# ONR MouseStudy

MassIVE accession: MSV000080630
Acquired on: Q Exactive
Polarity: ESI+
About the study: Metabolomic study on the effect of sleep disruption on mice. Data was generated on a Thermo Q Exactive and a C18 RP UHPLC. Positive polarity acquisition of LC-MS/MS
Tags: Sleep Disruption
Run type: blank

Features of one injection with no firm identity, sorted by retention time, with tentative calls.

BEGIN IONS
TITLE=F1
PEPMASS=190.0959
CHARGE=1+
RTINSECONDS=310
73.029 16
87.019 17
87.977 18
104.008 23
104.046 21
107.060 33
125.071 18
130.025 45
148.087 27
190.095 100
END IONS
By mass alone: 107.060 C6H7N2+.

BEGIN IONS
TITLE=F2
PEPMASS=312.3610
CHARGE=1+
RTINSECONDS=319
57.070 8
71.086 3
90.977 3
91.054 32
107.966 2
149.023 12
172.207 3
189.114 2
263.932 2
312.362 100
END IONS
Best ion formula, uncertain: C21H46N+. A better scan would help confirm this.

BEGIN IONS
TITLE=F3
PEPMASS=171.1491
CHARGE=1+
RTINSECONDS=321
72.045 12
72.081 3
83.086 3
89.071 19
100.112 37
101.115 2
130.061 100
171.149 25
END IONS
C9H19N2O+; most likely C9H18N2O as [M+H]+. No structure assigned. Some main peaks are unassigned, so the spectrum may be mixed.
